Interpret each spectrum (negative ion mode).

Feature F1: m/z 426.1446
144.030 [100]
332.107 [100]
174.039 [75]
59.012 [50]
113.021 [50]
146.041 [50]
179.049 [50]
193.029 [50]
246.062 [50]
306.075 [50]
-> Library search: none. No formula scored well. Retention 7.0 min.

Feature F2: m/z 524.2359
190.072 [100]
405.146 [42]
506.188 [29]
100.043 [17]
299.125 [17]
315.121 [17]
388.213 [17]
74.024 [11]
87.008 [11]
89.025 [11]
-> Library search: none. No formula scored well. Small ions: 100.043 C4H6NO2-, 89.025 C3H5O3-, 74.024 C2H4NO2-. Retention 7.1 min.

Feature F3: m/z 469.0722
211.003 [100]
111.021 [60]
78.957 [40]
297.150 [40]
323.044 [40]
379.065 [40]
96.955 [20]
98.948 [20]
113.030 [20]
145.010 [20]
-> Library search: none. Tentative formulas, best first: C19H21N2O8S2- (score 0.12, explains 92%). Retention 7.0 min.

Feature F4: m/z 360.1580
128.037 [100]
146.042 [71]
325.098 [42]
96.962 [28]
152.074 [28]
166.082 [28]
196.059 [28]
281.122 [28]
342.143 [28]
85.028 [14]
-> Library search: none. No formula scored well. Small ions: 128.037 C5H6NO3-. Retention 7.0 min.

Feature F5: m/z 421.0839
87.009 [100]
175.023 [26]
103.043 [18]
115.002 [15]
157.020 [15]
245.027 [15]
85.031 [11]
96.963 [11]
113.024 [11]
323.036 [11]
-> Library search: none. No formula scored well. Small ions: 87.009 C3H3O3-, 85.031 C4H5O2-. Retention 7.0 min.

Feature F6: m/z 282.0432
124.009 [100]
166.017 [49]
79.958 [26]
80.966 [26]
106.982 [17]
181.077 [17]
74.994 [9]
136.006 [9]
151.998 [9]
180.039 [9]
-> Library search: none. Tentative formulas, best first: C12H12NO5S- (score 0.65, explains 62%). Top candidate: [M-H]- of C12H13NO5S. If C12H12NO5S-: main product ions: 166.017 C7H4NO4-, 124.009 C2H6NO3S-, 106.982 C2H3O3S-, 80.966 HO3S-. Retention 7.0 min.

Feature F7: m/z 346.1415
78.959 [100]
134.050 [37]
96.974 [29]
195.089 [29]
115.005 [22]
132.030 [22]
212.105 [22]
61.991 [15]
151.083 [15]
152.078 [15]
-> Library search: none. No formula scored well. Small ions: 115.005 C4H3O4-. Retention 7.0 min.

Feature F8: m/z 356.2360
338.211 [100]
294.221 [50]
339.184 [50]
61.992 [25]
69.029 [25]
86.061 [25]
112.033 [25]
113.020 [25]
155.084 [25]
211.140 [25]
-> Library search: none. No formula scored well. Small ions: 86.061 C4H8NO-. Retention 7.0 min.

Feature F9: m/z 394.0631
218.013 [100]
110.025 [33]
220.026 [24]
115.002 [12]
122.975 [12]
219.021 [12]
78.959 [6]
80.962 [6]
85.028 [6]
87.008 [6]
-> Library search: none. No formula scored well. Small ions: 87.008 C3H3O3-. Retention 7.0 min.

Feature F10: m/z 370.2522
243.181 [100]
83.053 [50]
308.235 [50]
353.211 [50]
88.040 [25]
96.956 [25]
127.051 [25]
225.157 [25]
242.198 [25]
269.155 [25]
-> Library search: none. No formula scored well. Small ions: 88.040 C3H6NO2-. Retention 7.0 min.

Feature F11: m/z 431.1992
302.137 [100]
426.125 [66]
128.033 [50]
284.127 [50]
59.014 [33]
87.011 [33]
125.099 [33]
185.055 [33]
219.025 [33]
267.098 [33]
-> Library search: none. No formula scored well. Small ions: 87.011 C3H3O3-, 59.014 C2H3O2-. Retention 7.0 min.

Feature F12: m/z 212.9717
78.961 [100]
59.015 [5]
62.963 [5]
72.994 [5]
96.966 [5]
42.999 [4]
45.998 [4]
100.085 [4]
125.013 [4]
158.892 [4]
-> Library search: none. Tentative formulas, best first: C4H7O6P2- (score 0.42, explains 60%). Retention 7.0 min.

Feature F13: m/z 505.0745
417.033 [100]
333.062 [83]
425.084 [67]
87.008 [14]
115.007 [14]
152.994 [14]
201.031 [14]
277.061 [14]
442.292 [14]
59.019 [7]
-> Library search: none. Tentative formulas, best first: C13H23N4O13P2- (score 0.17, explains 85%). Small ions: 87.008 C3H3O3-. Retention 7.0 min.

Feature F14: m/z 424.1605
179.058 [100] C6H11O6-
119.035 [98] C4H7O4-
89.025 [89] C3H5O3-
143.048 [71]
122.973 [53]
253.046 [53]
59.012 [36]
179.886 [36]
184.055 [36]
210.093 [36] C14H12NO-
-> Tentative composition C20H26NO9-. Confidence 0.55. Retention 7.1 min.

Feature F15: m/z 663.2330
179.056 [100] C6H11O6-
341.110 [63] C12H21O11-
161.045 [46]
311.168 [31] C20H23O3-
346.961 [23] C3H7O19-
251.070 [16]
281.085 [16] C17H13O4-
323.105 [16]
383.125 [16] C14H23O12-
390.944 [16]
-> Tentative composition C25H43O20-. Confidence 0.56. Retention 7.0 min.

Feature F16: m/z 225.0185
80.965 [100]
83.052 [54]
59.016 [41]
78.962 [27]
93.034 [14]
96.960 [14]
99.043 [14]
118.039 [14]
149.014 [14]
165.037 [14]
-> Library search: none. No formula scored well. Precursor loses C6H10O4 to 78.962. Retention 7.0 min.

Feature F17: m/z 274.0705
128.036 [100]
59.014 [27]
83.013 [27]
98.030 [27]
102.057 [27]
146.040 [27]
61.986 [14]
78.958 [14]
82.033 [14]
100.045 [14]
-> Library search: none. No formula scored well. Small ions: 102.057 C4H8NO2-, 59.014 C2H3O2-. Retention 7.1 min.

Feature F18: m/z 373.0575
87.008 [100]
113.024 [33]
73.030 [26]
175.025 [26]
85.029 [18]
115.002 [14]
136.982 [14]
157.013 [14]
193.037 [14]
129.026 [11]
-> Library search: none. No formula scored well. Small ions: 87.008 C3H3O3-, 73.030 C3H5O2-. Retention 7.0 min.

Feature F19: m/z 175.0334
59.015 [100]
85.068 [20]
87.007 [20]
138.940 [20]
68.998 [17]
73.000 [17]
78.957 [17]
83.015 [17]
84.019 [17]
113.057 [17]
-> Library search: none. No formula scored well. Retention 7.0 min.

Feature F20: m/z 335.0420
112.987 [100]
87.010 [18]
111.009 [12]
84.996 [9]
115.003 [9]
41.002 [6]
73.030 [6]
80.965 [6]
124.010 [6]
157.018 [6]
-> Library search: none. No formula scored well. Small ions: 115.003 C4H3O4-, 87.010 C3H3O3-, 73.030 C3H5O2-, 41.002 C2HO-. Retention 7.0 min.

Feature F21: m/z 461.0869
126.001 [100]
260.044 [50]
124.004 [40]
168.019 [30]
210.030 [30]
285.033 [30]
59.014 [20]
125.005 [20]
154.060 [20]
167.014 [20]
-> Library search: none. No formula scored well. Small ions: 59.014 C2H3O2-. Retention 7.0 min.

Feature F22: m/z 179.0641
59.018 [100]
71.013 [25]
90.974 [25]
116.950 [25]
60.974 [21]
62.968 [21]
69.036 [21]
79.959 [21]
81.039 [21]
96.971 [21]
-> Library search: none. No formula scored well. Retention 7.1 min.

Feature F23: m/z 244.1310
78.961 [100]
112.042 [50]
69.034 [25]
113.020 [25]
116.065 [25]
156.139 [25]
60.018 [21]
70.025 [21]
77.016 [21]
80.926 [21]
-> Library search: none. No formula scored well. Small ions: 112.042 C5H6NO2-. Retention 7.0 min.

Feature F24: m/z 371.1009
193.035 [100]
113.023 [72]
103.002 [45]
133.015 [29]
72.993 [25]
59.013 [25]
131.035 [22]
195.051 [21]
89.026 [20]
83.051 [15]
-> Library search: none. Tentative formulas, best first: C14H19N4O6S- (score 0.24, explains 91%). Small ions: 72.993 C2HO3-, 59.013 C2H3O2-. Retention 7.0 min.

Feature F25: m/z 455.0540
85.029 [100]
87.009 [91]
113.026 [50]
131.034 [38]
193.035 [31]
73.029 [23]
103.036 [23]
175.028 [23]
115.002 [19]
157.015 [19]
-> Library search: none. No formula scored well. Small ions: 113.026 C5H5O3-, 87.009 C3H3O3-, 73.029 C3H5O2-. Retention 7.0 min.

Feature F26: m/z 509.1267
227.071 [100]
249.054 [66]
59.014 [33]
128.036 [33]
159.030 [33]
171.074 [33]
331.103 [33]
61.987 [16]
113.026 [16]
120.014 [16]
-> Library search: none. No formula scored well. Small ions: 128.036 C5H6NO3-, 113.026 C5H5O3-, 59.014 C2H3O2-. Retention 7.0 min.

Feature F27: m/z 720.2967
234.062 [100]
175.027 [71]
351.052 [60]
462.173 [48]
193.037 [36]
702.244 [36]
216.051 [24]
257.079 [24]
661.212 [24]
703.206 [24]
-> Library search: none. No formula scored well. Retention 7.0 min.

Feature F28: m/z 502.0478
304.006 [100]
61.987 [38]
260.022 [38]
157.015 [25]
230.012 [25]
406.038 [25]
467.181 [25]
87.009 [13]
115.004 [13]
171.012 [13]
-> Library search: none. No formula scored well. Small ions: 115.004 C4H3O4-, 87.009 C3H3O3-. Retention 7.0 min.

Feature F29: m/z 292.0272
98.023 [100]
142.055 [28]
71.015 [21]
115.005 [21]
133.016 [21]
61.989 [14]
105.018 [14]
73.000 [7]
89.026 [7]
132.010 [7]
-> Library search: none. No formula scored well. Small ions: 115.005 C4H3O4-, 71.015 C3H3O2-. Retention 7.1 min.

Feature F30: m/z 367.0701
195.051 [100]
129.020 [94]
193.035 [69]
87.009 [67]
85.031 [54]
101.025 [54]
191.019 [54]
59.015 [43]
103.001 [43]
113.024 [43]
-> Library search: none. No formula scored well. Small ions: 87.009 C3H3O3-, 85.031 C4H5O2-, 59.015 C2H3O2-. Retention 7.0 min.

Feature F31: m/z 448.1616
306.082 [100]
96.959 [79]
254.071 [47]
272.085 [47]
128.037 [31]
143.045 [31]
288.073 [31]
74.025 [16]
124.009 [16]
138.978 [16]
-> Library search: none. No formula scored well. Small ions: 74.025 C2H4NO2-. Retention 7.0 min.

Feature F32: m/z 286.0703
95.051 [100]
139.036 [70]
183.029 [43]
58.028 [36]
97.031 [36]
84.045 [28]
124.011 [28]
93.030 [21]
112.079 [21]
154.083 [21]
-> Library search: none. No formula scored well. Small ions: 112.079 C6H10NO-. Retention 7.0 min.

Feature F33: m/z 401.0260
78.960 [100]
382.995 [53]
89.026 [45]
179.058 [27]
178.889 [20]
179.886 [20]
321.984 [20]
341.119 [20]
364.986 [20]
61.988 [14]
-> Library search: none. No formula scored well. Retention 7.1 min.

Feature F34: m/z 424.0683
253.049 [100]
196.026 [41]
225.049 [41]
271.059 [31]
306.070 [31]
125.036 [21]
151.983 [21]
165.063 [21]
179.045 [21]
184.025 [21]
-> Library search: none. Tentative formulas, best first: C10H22N3O11S2- (score 0.12, explains 100%). Retention 7.0 min.

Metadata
Species: Haliotis discus hannai
Instrument: ABI Sciex 5600 TripleTOF
Run details: method: negative ion mode, HILIC; treatment: 31 °C acute heat for 3 hours; material: hepatopancreas; acclimation: 30 °C for 62 days; heat exposure: group H exposure to 31°C for 3hours; chromatography: HILIC; Acquity UPLC BEH Amide (100 x 2.1mm, 1.7µm)
Study: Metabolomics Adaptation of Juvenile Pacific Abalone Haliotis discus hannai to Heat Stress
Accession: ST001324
